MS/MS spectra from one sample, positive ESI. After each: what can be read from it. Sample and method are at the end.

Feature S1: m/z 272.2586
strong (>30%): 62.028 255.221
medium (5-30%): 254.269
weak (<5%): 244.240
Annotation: The ion is C16H34NO2+. This scan alone may not settle the call. Retention time: 7.3 min.

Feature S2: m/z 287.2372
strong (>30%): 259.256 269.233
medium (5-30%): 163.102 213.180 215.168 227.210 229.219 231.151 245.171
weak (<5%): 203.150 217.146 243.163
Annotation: The ion is C20H31O+. This scan alone may not settle the call. Much of the strong signal is not assigned to this ion. Retention time: 7.6 min.

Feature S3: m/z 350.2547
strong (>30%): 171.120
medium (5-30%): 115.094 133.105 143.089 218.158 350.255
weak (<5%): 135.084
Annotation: Tentative formulas, best first: C21H36NOS+ (82% of fragment height). Retention time: 7.7 min.

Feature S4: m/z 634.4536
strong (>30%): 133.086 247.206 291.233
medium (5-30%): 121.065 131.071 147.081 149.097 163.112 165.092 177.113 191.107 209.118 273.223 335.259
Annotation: Tentatively Nonoxynol-9, CCCCCCCCCc1ccc(OCCOCCOCCOCCOCCOCCOCCOCCOCCO)cc1 (C33H60O10, [M+NH4]+). Class: Phenol ethers. Estimated probability 0.52. Retention time: 6.4 min.
Ranked candidates for C33H60O10 [M+NH4]+: Nonoxynol-9, CCCCCCCCCc1ccc(OCCOCCOCCOCCOCCOCCOCCOCCOCCO)cc1 (52%); CCC(C)CCC(CC)c1ccc(OCCOCCOCCOCCOCCOCCOCCOCCOCCO)cc1 (7%); CCC(C)CC(C)(CC)c1ccc(OCCOCCOCCOCCOCCOCCOCCOCCOCCO)cc1 (6%); CCCCCCC(C)(C)c1ccc(OCCOCCOCCOCCOCCOCCOCCOCCOCCO)cc1 (5%); none of these (30%)
Peak formulas, by exact mass: 121.065 C8H9O+; 131.071 C6H11O3+; 133.086 C6H13O3+; 147.081 C10H11O+; 149.097 C10H13O+; 163.112 C11H15O+; 165.092 C10H13O2+; 177.113 C8H17O4+; 191.107 C12H15O2+; 209.118 C12H17O3+; 247.206 C17H27O+; 273.223 C19H29O+; 291.233 C19H31O2+; 335.259 C21H35O3+

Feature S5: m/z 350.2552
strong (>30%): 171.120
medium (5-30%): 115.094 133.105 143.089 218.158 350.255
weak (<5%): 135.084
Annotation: Tentative formulas, best first: C18H40NOS2+ (82% of fragment height). Retention time: 7.1 min.

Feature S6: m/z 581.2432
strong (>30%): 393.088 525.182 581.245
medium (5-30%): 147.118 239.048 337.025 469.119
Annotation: Mass differences fit C4H8 to 525.182. By mass alone: 147.118 C11H15+. Tentative formulas, best first: C25H41O15+ (100% of fragment height). Retention time: 8.0 min.

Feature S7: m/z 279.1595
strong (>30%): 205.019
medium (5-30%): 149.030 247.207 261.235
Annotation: The ion is C16H23O4+. This scan alone may not settle the call. Much of the strong signal is not assigned to this ion. Retention time: 6.7 min.

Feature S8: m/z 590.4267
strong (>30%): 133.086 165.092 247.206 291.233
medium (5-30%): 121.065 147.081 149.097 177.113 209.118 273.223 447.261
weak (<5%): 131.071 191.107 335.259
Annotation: [M+NH4]+ of C31H56O9; a weak lead is CCCCCCCCCc1ccc(OCCOCCOCCOCCOCCOCCOCCOCCO)cc1 or something close to it. Estimated probability 0.52. Retention time: 6.6 min.
Ranked candidates for C31H56O9 [M+NH4]+: CCCCCCCCCc1ccc(OCCOCCOCCOCCOCCOCCOCCOCCO)cc1 (32%); CCCCCCC(C)(C)c1ccc(OCCOCCOCCOCCOCCOCCOCCOCCO)cc1 (6%); CCC(C)CCC(CC)c1ccc(OCCOCCOCCOCCOCCOCCOCCOCCO)cc1 (4%); CCCCC(CCCC)c1ccc(OCCOCCOCCOCCOCCOCCOCCOCCO)cc1 (4%); CCCCCC(C)(CC)c1ccc(OCCOCCOCCOCCOCCOCCOCCOCCO)cc1 (3%); none of these (51%)
Peak formulas, by exact mass: 121.065 C8H9O+; 131.071 C6H11O3+; 147.081 C10H11O+; 149.097 C10H13O+; 165.092 C10H13O2+; 191.107 C12H15O2+; 209.118 C12H17O3+; 247.206 C17H27O+; 273.223 C19H29O+; 291.233 C19H31O2+; 447.261 C22H39O9+

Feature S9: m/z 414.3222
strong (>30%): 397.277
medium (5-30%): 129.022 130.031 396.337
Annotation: Best ion formula, uncertain: C23H44NO5+. This scan alone may not settle the call. Much of the strong signal is not assigned to this ion. Retention time: 7.0 min.

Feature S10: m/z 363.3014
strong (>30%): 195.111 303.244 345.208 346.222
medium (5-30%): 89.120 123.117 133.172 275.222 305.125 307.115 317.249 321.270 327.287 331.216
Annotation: Best ion formula, uncertain: C22H39N2O2+. This scan alone may not settle the call. Much of the strong signal is not assigned to this ion. Retention time: 6.9 min.

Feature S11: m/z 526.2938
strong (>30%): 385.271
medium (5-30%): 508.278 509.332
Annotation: A weak lead: LPE 22:6, C27H44NO7P, [M+H]+. Retention time: 6.5 min.

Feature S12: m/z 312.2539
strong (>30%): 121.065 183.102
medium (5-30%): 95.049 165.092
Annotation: Tentatively NP-40, CC(C)(C)CC(C)(C)c1ccc(OCCOCCO)cc1 (C18H30O3, [M+NH4]+). Estimated probability 0.50. Retention time: 6.4 min.
Ranked candidates for C18H30O3 [M+NH4]+: NP-40, CC(C)(C)CC(C)(C)c1ccc(OCCOCCO)cc1 (50%); none of these (50%)
Peak formulas, by exact mass: 95.049 C6H7O+; 121.065 C8H9O+; 165.092 C10H13O2+; 183.102 C10H15O3+

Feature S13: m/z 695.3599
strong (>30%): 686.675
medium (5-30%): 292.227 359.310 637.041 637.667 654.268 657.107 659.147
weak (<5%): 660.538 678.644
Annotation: Best ion formula, uncertain: C35H57N2O8P2+. Another ion of the same compound would help confirm this. Much of the strong signal is not assigned to this ion. Retention time: 7.8 min.

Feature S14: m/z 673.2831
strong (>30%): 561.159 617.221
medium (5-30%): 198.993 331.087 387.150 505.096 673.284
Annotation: Mass differences fit C4H8 to 617.221. Tentative formulas, best first: C35H45O13+ (94% of fragment height). Retention time: 6.7 min.

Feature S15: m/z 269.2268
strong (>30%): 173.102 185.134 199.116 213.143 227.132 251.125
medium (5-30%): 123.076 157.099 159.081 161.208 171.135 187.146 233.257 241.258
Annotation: Best ion formula, uncertain: C20H29+. This scan alone may not settle the call. Much of the strong signal is not assigned to this ion. Retention time: 6.8 min.

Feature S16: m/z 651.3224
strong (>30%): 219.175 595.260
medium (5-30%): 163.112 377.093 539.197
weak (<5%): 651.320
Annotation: Mass differences fit C4H8 to 595.260. Tentative formulas, best first: C30H51O15+ (96% of fragment height). Retention time: 7.2 min.

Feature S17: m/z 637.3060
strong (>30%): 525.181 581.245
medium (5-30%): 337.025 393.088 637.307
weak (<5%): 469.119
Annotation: Best ion formula, uncertain: C33H51O8P2+. Another ion of the same compound would help confirm this. Estimated probability 0.66. Retention time: 7.9 min.
Peak formulas, by exact mass: 393.088 C15H23O8P2+; 469.119 C21H27O8P2+; 525.181 C25H35O8P2+; 581.245 C29H43O8P2+; 637.307 C33H51O8P2+ precursor

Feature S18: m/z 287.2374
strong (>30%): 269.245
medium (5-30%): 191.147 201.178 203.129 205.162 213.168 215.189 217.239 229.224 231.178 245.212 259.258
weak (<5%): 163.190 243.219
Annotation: The ion is C20H31O+. This scan alone may not settle the call. Much of the strong signal is not assigned to this ion. Retention time: 7.2 min.

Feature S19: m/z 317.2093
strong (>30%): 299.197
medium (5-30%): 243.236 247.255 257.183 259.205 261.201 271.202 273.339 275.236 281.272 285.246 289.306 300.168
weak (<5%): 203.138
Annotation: Tentatively NP-40, CC(C)(C)CC(C)(C)c1ccc(OCCOCCO)cc1 (C18H30O3, [M+Na]+). Another ion of the same compound would help confirm this. Estimated probability 0.69. Retention time: 6.5 min.
Peak formulas, by exact mass: 271.202 C17H28NaO+; 299.197 C18H28NaO2+

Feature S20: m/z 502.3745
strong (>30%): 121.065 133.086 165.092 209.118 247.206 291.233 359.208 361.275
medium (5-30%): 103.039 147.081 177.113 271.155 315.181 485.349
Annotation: [M+NH4]+ of C27H48O7; a weak lead is CCCCCCCCCc1ccc(OCCOCCOCCOCCOCCOCCO)cc1 or something close to it. Class: Benzene and substituted derivatives. Estimated probability 0.51. Retention time: 6.7 min.
Ranked candidates for C27H48O7 [M+NH4]+: CCCCCCCCCc1ccc(OCCOCCOCCOCCOCCOCCO)cc1 (37%); CCCCCCC(C)(C)c1ccc(OCCOCCOCCOCCOCCOCCO)cc1 (29%); CCC(C)CCC(CC)c1ccc(OCCOCCOCCOCCOCCOCCO)cc1 (4%); none of these (30%)
Peak formulas, by exact mass: 103.039 C4H7O3+; 121.065 C8H9O+; 147.081 C10H11O+; 165.092 C10H13O2+; 209.118 C12H17O3+; 247.206 C17H27O+; 271.155 C14H23O5+; 315.181 C16H27O6+; 359.208 C18H31O7+; 485.349 C27H49O7+

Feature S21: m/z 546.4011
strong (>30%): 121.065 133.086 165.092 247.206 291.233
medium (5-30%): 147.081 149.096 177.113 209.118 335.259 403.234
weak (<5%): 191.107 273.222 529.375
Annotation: [M+NH4]+ of C29H52O8; a weak lead is CCCCCCCCCc1ccc(OCCOCCOCCOCCOCCOCCOCCO)cc1 or something close to it. Estimated probability 0.51. Retention time: 6.6 min.
Ranked candidates for C29H52O8 [M+NH4]+: CCCCCCCCCc1ccc(OCCOCCOCCOCCOCCOCCOCCO)cc1 (21%); CCCCCCC(C)(C)c1ccc(OCCOCCOCCOCCOCCOCCOCCO)cc1 (17%); none of these (62%)
Peak formulas, by exact mass: 121.065 C8H9O+; 147.081 C10H11O+; 149.096 C10H13O+; 165.092 C10H13O2+; 191.107 C12H15O2+; 209.118 C12H17O3+; 247.206 C17H27O+; 273.222 C19H29O+; 291.233 C19H31O2+; 403.234 C20H35O8+; 529.375 C29H53O8+

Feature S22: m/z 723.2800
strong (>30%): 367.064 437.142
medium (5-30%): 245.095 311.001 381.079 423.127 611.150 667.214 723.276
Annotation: Mass differences fit C4H8 to 667.214. Tentative formulas, best first: C42H43O11+ (96% of fragment height). Retention time: 7.2 min.

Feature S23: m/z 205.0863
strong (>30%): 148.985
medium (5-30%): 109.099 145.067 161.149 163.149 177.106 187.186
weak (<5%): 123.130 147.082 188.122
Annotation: Best ion formula, uncertain: C12H13O3+. This scan alone may not settle the call. Much of the strong signal is not assigned to this ion. Retention time: 6.6 min.

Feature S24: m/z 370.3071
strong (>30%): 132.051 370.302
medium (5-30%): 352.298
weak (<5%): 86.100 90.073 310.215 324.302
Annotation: Mass differences fit H2O to 352.298, CH2O2 to 324.302. Retention time: 7.4 min.

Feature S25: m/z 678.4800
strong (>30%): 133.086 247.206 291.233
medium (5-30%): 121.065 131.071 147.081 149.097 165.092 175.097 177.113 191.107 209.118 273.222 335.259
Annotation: [M+NH4]+ of C35H64O11; a weak lead is CCCCCCCCCc1ccc(OCCOCCOCCOCCOCCOCCOCCOCCOCCOCCO)cc1 or something close to it. Class: Phenol ethers. Estimated probability 0.53. Retention time: 6.5 min.
Ranked candidates for C35H64O11 [M+NH4]+: CCCCCCCCCc1ccc(OCCOCCOCCOCCOCCOCCOCCOCCOCCOCCO)cc1 (34%); CC(C)CC(C)CC(C)c1ccc(OCCOCCOCCOCCOCCOCCOCCOCCOCCOCCO)cc1 (6%); CCC(C)CCC(CC)c1ccc(OCCOCCOCCOCCOCCOCCOCCOCCOCCOCCO)cc1 (6%); CCCCCCC(C)(C)c1ccc(OCCOCCOCCOCCOCCOCCOCCOCCOCCOCCO)cc1 (4%); CC(C)CCCCCCc1ccc(OCCOCCOCCOCCOCCOCCOCCOCCOCCOCCO)cc1 (3%); none of these (47%)
Peak formulas, by exact mass: 121.065 C8H9O+; 131.071 C6H11O3+; 133.086 C6H13O3+; 147.081 C10H11O+; 149.097 C10H13O+; 165.092 C10H13O2+; 175.097 C8H15O4+; 177.113 C8H17O4+; 191.107 C12H15O2+; 209.118 C12H17O3+; 247.206 C17H27O+; 273.222 C19H29O+; 291.233 C19H31O2+; 335.259 C21H35O3+

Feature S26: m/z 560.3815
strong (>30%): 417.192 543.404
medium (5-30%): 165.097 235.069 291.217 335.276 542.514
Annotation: Best ion formula, uncertain: C29H54NO9+. This scan alone may not settle the call. Much of the strong signal is not assigned to this ion. Retention time: 7.1 min.

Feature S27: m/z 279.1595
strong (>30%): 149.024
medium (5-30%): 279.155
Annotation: [M+H]+ of C16H22O4; a weak lead is Dibutyl phthalate, CCCCOC(=O)c1ccccc1C(=O)OCCCC or something close to it. Class: Benzene and substituted derivatives. Estimated probability 0.52. Retention time: 7.6 min.
Ranked candidates for C16H22O4 [M+H]+: Dibutyl phthalate, CCCCOC(=O)c1ccccc1C(=O)OCCCC (52%); Diisobutyl phthalate, CC(C)COC(=O)c1ccccc1C(=O)OCC(C)C (7%); MEHP, CCCCC(CC)COC(=O)c1ccccc1C(=O)O (5%); none of these (36%)
Peak formulas, by exact mass: 149.024 C8H5O3+

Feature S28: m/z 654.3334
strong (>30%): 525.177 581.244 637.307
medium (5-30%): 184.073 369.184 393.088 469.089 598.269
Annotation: Best ion formula, uncertain: C33H54NO8P2+. Estimated probability 0.58. Retention time: 7.8 min.
Ranked candidates for C33H50O8P2 [M+NH4]+: CC(C)(C)c1ccc(OP2(=O)OCC3(CO2)COP(=O)(Oc2ccc(C(C)(C)C)cc2C(C)(C)C)OC3)c(C(C)(C)C)c1 (33%); none of these (67%)
Peak formulas, by exact mass: 184.073 C5H15NO4P+; 369.184 C19H30O5P+; 393.088 C15H23O8P2+; 525.177 C25H35O8P2+; 581.244 C29H43O8P2+; 598.269 C29H46NO8P2+; 637.307 C33H51O8P2+

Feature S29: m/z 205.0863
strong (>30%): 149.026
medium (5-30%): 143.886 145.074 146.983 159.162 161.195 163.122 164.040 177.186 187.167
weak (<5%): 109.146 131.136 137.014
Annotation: The ion is C12H13O3+. This scan alone may not settle the call. Much of the strong signal is not assigned to this ion. Retention time: 7.3 min.

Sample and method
Sample origin: Homo sapiens
Mass spectrometer: LTQ Velos ETD
Clinical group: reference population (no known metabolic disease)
Method: lipidomics LC-MS/MS positive mode
Material: cerebrospinal fluid
Project: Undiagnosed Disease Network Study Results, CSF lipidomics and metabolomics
